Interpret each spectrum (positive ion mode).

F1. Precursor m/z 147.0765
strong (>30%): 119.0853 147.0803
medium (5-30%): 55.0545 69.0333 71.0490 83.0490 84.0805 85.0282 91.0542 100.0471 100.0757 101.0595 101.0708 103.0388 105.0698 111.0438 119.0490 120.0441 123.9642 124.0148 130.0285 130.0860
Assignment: Mass differences fit CH2O2 to 101.0708. By mass alone: 103.0388 C4H7O3+, 101.0708 C4H9N2O+, 101.0595 C5H9O2+, 100.0757 C5H10NO+, 85.0282 C4H5O2+, 84.0805 C5H10N+, 83.0490 C5H7O+, 71.0490 C4H7O+, 69.0333 C4H5O+, 55.0545 C4H7+. Observed at 14 s.

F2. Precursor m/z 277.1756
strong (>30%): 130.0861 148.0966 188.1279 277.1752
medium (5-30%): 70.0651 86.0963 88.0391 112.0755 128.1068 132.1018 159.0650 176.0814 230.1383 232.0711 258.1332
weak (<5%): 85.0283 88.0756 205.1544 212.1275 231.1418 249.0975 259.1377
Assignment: Ion C12H25N2O5+, likely [M+H]+ of C12H24N2O5; structure open. Likely class: Carboxylic acids and derivatives. Observed at 25 s.
Annotated peaks: 277.1752 precursor | 230.1383 C11H20NO4+ loss of CH5NO | 212.1275 C11H18NO3+ loss of CH7NO2 | 188.1279 C9H18NO3+ loss of C3H7NO2 | 159.0650 C7H11O4+ | 148.0966 C6H14NO3+ | 132.1018 C6H14NO2+ | 130.0861 C6H12NO2+ | 128.1068 C7H14NO+ | 112.0755 C6H10NO+ | 88.0756 C4H10NO+ | 88.0391 C3H6NO2+ | 86.0963 C5H12N+ | 70.0651 C4H8N+

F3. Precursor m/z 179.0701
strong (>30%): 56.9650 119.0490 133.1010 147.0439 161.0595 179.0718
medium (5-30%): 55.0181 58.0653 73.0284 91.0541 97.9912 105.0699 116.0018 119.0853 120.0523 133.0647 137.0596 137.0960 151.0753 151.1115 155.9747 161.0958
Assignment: Mass differences fit H2O to 161.0595, CH4O to 147.0439, CH2O2 to 133.0647, C2H4O2 to 119.0490. By mass alone: 151.0753 C9H11O2+, 137.0596 C8H9O2+, 119.0853 C9H11+, 105.0699 C8H9+, 91.0541 C7H7+, 73.0284 C3H5O2+, 58.0653 C3H8N+, 55.0181 C3H3O+. Observed at 145 s.

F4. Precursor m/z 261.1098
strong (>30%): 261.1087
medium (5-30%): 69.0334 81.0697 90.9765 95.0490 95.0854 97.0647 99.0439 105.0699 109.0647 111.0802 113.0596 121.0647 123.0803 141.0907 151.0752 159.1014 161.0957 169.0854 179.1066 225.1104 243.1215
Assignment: Best ion formula, uncertain: C13H18NaO4+. This ion alone may not settle the call. Observed at 152 s.
Annotated peaks: 261.1087 precursor | 179.1066 C11H15O2+ loss of C2H3NaO2 | 169.0854 C9H13O3+ loss of C4H5NaO | 161.0957 C11H13O+ | 159.1014 C8H15O3+ | 151.0752 C9H11O2+ | 141.0907 C8H13O2+ | 123.0803 C8H11O+ | 121.0647 C8H9O+ | 113.0596 C6H9O2+ | 111.0802 C7H11O+ | 109.0647 C7H9O+ | 105.0699 C8H9+ | 99.0439 C5H7O2+ | 97.0647 C6H9O+ | 95.0854 C7H11+ | 95.0490 C6H7O+ | 81.0697 C6H9+ | 69.0334 C4H5O+

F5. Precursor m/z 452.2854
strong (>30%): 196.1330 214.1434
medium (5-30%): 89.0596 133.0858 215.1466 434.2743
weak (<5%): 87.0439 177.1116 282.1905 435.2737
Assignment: Ranked ion formulas (unconfirmed): C21H42NO9+ (score 0.86, explains 78%); C22H46NO4S2+ (score 0.10, explains 85%). If C21H42NO9+: main product ions: 434.2743 C21H40NO8+, 214.1434 C11H20NO3+, 196.1330 C11H18NO2+, 133.0858 C6H13O3+, 89.0596 C4H9O2+. Observed at 213 s.

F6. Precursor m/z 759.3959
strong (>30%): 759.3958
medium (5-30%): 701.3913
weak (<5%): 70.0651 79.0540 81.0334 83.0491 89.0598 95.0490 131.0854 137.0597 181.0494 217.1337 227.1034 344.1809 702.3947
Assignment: By mass alone: 137.0597 C8H9O2+, 81.0334 C5H5O+, 70.0651 C4H8N+. Observed at 215 s.

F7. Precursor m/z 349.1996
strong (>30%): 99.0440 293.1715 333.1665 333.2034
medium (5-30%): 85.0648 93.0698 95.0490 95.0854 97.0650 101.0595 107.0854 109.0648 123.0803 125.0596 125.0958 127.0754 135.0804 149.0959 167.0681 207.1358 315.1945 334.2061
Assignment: By mass alone: 149.0959 C10H13O+, 135.0804 C9H11O+, 127.0754 C7H11O2+, 125.0958 C8H13O+, 125.0596 C7H9O2+, 123.0803 C8H11O+, 109.0648 C7H9O+, 107.0854 C8H11+, 101.0595 C5H9O2+, 99.0440 C5H7O2+, 97.0650 C6H9O+, 95.0854 C7H11+, 95.0490 C6H7O+, 93.0698 C7H9+, 85.0648 C5H9O+. Observed at 224 s.

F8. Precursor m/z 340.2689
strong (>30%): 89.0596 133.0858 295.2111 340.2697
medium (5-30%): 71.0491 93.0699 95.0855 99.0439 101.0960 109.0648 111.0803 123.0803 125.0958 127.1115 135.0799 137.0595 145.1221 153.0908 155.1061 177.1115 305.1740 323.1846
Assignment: Ion C16H38NO6+, likely [M+NH4]+ of C16H34O6; structure open. Observed at 232 s.
Annotated peaks: 340.2697 precursor | 295.2111 C14H31O6+ loss of C2H7N | 177.1115 C8H17O4+ | 155.1061 C9H15O2+ | 153.0908 C9H13O2+ | 145.1221 C8H17O2+ | 137.0595 C8H9O2+ | 135.0799 C9H11O+ | 133.0858 C6H13O3+ | 127.1115 C8H15O+ | 125.0958 C8H13O+ | 123.0803 C8H11O+ | 111.0803 C7H11O+ | 109.0648 C7H9O+ | 101.0960 C6H13O+ | 99.0439 C5H7O2+ | 95.0855 C7H11+ | 93.0699 C7H9+ | 89.0596 C4H9O2+ | 71.0491 C4H7O+

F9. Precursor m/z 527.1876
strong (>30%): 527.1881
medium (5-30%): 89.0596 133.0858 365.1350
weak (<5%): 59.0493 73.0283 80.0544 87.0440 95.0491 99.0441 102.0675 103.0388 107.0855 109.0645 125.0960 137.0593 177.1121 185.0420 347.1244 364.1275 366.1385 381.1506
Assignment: Ion C26H32NaO10+, likely [M+Na]+ of C26H32O10; structure open. A better scan would help confirm this. Observed at 271 s.
Annotated peaks: 527.1881 precursor | 381.1506 C17H26NaO8+ | 365.1350 C20H22NaO5+ | 364.1275 C20H21NaO5+• | 347.1244 C20H20NaO4+ | 185.0420 C6H10NaO5+ | 177.1121 C8H17O4+ | 137.0593 C8H9O2+ | 133.0858 C6H13O3+ | 125.0960 C8H13O+ | 109.0645 C7H9O+ | 107.0855 C8H11+ | 103.0388 C4H7O3+ | 99.0441 C5H7O2+ | 95.0491 C6H7O+ | 89.0596 C4H9O2+ | 87.0440 C4H7O2+ | 73.0283 C3H5O2+ | 59.0493 C3H7O+

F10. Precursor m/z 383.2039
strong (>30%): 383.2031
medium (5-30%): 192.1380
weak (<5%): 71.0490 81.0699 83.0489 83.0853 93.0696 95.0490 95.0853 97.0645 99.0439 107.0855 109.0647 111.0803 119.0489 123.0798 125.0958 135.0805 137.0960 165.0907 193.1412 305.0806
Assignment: Best ion formula, uncertain: C18H32NaO7+. This ion alone may not settle the call. Observed at 281 s.

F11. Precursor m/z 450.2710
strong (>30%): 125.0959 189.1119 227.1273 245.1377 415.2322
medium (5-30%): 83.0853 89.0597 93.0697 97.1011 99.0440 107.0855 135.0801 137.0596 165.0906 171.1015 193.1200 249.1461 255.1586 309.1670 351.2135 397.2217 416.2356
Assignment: Best ion formula, uncertain: C21H40NO9+. Observed at 295 s.
Annotated peaks: 415.2322 C21H35O8+ loss of H2O + NH3 | 397.2217 C21H33O7+ loss of 2 H2O + NH3 | 255.1586 C14H23O4+ | 245.1377 C12H21O5+ | 227.1273 C12H19O4+ | 189.1119 C9H17O4+ | 171.1015 C9H15O3+ | 165.0906 C10H13O2+ | 137.0596 C8H9O2+ | 135.0801 C9H11O+ | 125.0959 C8H13O+ | 107.0855 C8H11+ | 99.0440 C5H7O2+ | 97.1011 C7H13+ | 93.0697 C7H9+ | 89.0597 C4H9O2+ | 83.0853 C6H11+

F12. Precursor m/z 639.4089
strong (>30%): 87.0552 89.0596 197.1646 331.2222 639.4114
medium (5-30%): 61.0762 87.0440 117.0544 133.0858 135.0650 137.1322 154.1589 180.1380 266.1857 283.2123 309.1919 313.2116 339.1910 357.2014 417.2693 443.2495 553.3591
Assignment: By mass alone: 154.1589 C10H20N+, 137.1322 C10H17+, 135.0650 C5H11O4+, 133.0858 C6H13O3+, 117.0544 C5H9O3+, 89.0596 C4H9O2+, 87.0552 C3H7N2O+, 87.0440 C4H7O2+, 61.0762 C2H9N2+. Observed at 295 s.

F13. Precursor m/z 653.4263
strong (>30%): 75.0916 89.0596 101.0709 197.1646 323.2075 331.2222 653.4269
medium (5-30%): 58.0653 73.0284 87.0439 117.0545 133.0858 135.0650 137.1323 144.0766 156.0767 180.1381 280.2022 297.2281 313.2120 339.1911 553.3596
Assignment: By mass alone: 156.0767 C6H10N3O2+, 144.0766 C5H10N3O2+, 137.1323 C10H17+, 135.0650 C5H11O4+, 133.0858 C6H13O3+, 117.0545 C5H9O3+, 101.0709 C4H9N2O+, 89.0596 C4H9O2+, 87.0439 C4H7O2+, 75.0916 C3H11N2+, 73.0284 C3H5O2+, 58.0653 C3H8N+. Observed at 298 s.

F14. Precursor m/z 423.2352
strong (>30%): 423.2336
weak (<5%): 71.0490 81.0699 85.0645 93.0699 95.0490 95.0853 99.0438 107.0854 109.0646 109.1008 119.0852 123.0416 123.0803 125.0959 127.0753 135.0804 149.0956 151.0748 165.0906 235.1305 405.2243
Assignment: Ion C21H36NaO7+, likely [M+Na]+ of C21H36O7; structure open. A better scan would help confirm this. Observed at 300 s.
Annotated peaks: 423.2336 precursor | 405.2243 C21H34NaO6+ loss of H2O | 235.1305 C12H20NaO3+ | 165.0906 C10H13O2+ | 151.0748 C9H11O2+ | 149.0956 C10H13O+ | 135.0804 C9H11O+ | 127.0753 C7H11O2+ | 125.0959 C8H13O+ | 123.0803 C8H11O+ | 123.0416 C5H8NaO2+ | 119.0852 C9H11+ | 109.1008 C8H13+ | 109.0646 C7H9O+ | 107.0854 C8H11+ | 99.0438 C5H7O2+ | 95.0853 C7H11+ | 95.0490 C6H7O+ | 93.0699 C7H9+ | 85.0645 C5H9O+ | 81.0699 C6H9+ | 71.0490 C4H7O+

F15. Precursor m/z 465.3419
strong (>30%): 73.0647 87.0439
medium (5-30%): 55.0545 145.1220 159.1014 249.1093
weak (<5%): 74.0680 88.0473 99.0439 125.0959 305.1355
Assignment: Best ion formula, uncertain: C24H49O8+. This ion alone may not settle the call. Observed at 302 s.
Annotated peaks: 159.1014 C8H15O3+ | 145.1220 C8H17O2+ | 87.0439 C4H7O2+ | 73.0647 C4H9O+ | 55.0545 C4H7+

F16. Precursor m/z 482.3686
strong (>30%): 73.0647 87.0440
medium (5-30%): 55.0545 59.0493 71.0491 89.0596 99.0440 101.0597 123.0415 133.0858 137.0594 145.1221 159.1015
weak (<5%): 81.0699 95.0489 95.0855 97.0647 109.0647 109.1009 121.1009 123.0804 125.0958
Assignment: Ranked ion formulas (unconfirmed): C24H52NO8+ (score 0.75, explains 94%). Top candidate: [M+NH4]+ of C24H48O8. If C24H52NO8+: fragment formulas: 159.1015 C8H15O3+, 145.1221 C8H17O2+, 137.0594 C8H9O2+, 133.0858 C6H13O3+, 125.0958 C8H13O+, 101.0597 C5H9O2+, 99.0440 C5H7O2+, 95.0855 C7H11+, 89.0596 C4H9O2+, 87.0440 C4H7O2+, 81.0699 C6H9+, 73.0647 C4H9O+, 71.0491 C4H7O+, 59.0493 C3H7O+, 55.0545 C4H7+. Observed at 302 s.

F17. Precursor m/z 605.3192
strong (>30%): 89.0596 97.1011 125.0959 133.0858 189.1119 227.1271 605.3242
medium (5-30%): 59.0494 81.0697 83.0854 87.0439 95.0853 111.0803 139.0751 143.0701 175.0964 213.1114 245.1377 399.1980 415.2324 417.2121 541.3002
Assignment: By mass alone: 143.0701 C7H11O3+, 133.0858 C6H13O3+, 125.0959 C8H13O+, 111.0803 C7H11O+, 97.1011 C7H13+, 95.0853 C7H11+, 89.0596 C4H9O2+, 87.0439 C4H7O2+, 83.0854 C6H11+, 81.0697 C6H9+, 59.0494 C3H7O+. Observed at 312 s.

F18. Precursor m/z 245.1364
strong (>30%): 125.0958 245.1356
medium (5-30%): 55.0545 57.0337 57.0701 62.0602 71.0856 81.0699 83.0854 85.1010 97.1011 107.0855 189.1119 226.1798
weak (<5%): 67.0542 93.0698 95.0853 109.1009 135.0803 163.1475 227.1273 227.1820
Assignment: By mass alone: 125.0958 C8H13O+, 109.1009 C8H13+, 107.0855 C8H11+, 97.1011 C7H13+, 95.0853 C7H11+, 93.0698 C7H9+, 85.1010 C6H13+, 83.0854 C6H11+, 81.0699 C6H9+, 71.0856 C5H11+, 67.0542 C5H7+, 62.0602 C2H8NO+, 57.0701 C4H9+, 55.0545 C4H7+. Observed at 322 s.

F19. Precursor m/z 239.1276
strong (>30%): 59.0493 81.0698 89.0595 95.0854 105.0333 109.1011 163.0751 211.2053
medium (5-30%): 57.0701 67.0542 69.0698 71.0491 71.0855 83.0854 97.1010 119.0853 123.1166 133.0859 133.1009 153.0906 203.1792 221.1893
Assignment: Ion C13H19O4+, likely [M+H]+ of C13H18O4; structure open. Observed at 324 s.
Annotated peaks: 163.0751 C10H11O2+ loss of C3H8O2 | 153.0906 C9H13O2+ loss of C4H6O2 | 133.1009 C10H13+ | 133.0859 C6H13O3+ | 123.1166 C9H15+ | 119.0853 C9H11+ | 109.1011 C8H13+ | 105.0333 C7H5O+ | 97.1010 C7H13+ | 95.0854 C7H11+ | 89.0595 C4H9O2+ | 83.0854 C6H11+ | 81.0698 C6H9+ | 71.0855 C5H11+ | 71.0491 C4H7O+ | 69.0698 C5H9+ | 67.0542 C5H7+ | 59.0493 C3H7O+ | 57.0701 C4H9+

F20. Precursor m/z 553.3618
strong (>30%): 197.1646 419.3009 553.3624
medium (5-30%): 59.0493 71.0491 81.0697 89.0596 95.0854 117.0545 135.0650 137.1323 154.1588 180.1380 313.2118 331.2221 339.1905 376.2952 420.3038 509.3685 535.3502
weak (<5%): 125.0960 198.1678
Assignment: By mass alone: 154.1588 C10H20N+, 137.1323 C10H17+, 135.0650 C5H11O4+, 125.0960 C8H13O+, 117.0545 C5H9O3+, 95.0854 C7H11+, 89.0596 C4H9O2+, 81.0697 C6H9+, 71.0491 C4H7O+, 59.0493 C3H7O+. Observed at 326 s.

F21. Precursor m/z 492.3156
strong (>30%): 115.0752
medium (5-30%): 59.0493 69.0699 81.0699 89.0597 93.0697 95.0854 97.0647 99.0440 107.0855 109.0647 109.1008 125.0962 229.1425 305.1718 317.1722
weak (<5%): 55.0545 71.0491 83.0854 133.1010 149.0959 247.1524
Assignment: Best ion formula, uncertain: C24H46NO9+. Observed at 328 s.
Annotated peaks: 229.1425 C12H21O4+ | 149.0959 C10H13O+ | 133.1010 C10H13+ | 125.0962 C8H13O+ | 115.0752 C6H11O2+ | 109.1008 C8H13+ | 109.0647 C7H9O+ | 107.0855 C8H11+ | 99.0440 C5H7O2+ | 97.0647 C6H9O+ | 95.0854 C7H11+ | 93.0697 C7H9+ | 89.0597 C4H9O2+ | 83.0854 C6H11+ | 81.0699 C6H9+ | 71.0491 C4H7O+ | 69.0699 C5H9+ | 59.0493 C3H7O+ | 55.0545 C4H7+

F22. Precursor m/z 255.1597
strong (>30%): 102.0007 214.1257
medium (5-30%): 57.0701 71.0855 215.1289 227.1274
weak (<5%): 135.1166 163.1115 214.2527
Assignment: Best ion formula, uncertain: C14H23O4+. A better scan would help confirm this. Much of the strong signal is not assigned to this ion. Observed at 328 s.

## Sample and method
Source given for the study: built environment
Acquired on: Q Exactive
Extract: 50% ethanol
Surface location: couch_Rarmrest
Material: leather surface swab
Method: C18 positive ESI Q Exactive Plus
Setting: research building
Title: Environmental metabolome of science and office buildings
Keywords: built environment
Accession: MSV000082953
